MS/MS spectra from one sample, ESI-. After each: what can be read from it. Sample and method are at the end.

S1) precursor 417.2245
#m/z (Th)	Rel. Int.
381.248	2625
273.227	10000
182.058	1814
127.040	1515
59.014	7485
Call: Fragments with one fitting formula: 59.014 C2H3O2-. Formula: undetermined. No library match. The spectrum may be mixed. It comes off at 115 s. Collision energy 30.

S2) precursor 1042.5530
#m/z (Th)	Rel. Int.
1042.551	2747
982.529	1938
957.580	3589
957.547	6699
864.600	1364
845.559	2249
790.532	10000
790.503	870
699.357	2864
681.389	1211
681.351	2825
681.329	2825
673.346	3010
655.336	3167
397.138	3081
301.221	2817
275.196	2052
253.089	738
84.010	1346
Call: Mass differences fit C2H4O2 to 982.529. Fragments with one fitting formula: 84.010 C3H2NO2-. Formula: undetermined. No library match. It comes off at 114 s. Collision energy 30.

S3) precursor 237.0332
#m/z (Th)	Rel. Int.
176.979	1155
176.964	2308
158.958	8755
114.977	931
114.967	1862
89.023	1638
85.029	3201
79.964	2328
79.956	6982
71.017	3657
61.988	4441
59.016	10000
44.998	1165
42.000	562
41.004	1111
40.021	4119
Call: Fragments with one fitting formula: 41.004 C2HO-, 40.021 C2H2N-. Formula: undetermined. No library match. It comes off at 113 s. Collision energy 30.

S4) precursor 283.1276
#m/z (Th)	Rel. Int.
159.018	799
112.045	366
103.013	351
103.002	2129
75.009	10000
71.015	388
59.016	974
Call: Fragments with one fitting formula: 103.002 C3H3O4-, 75.009 C2H3O3-. Tentative formulas, best first: C13H19N2O5- (score 0.49, explains 77%). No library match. The spectrum may be mixed. It comes off at 115 s. Collision energy 30.

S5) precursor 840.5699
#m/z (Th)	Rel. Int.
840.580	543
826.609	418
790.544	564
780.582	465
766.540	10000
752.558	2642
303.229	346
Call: Best ion formula, uncertain: C46H83NO10P-. It comes off at 115 s. Collision energy 30.

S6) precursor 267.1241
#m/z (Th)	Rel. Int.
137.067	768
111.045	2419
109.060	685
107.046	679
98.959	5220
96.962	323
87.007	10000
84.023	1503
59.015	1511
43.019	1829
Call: Best ion formula, uncertain: C14H19O5-. Another ion of the same compound would help confirm this. It comes off at 115 s. Collision energy 30.
Fragment ions: 43.019 C2H3O-; 59.015 C2H3O2-; 87.007 C3H3O3-; 111.045 C6H7O2-

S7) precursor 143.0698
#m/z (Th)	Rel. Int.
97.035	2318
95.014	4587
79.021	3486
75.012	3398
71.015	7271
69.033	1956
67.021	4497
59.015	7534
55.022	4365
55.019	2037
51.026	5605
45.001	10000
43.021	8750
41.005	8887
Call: The ion is C7H11O3-. This scan alone may not settle the call. Much of the strong signal is not assigned to this ion. The spectrum may be mixed. It comes off at 115 s. Collision energy 30.

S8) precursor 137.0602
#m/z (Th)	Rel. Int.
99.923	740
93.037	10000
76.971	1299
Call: Best ion formula, uncertain: C8H9O2-. Possibly formed in the source. Much of the strong signal is not assigned to this ion. It comes off at 116 s. Collision energy 30.

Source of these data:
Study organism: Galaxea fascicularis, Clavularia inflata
Mass spectrometer: ABI Sciex 6600 TripleTOF
Study design: Two symbiotic corals, the stony coral Galaxea fascicularis and the soft coral Clavularia inflata, were exposed to acute heat stress (33 °C for 72 h) or kept at 27 °C. Whole holobiont metabolomes were compared to identify lineage-specific thermal responses.
Run details: time: 72 h; treatment: control (27 °C); method: HILIC, negative mode; material: whole coral holobiont; chromatography: HILIC; ACQUITY UPLC BEH Amide (100 x 2.1mm,1.7um)
Project: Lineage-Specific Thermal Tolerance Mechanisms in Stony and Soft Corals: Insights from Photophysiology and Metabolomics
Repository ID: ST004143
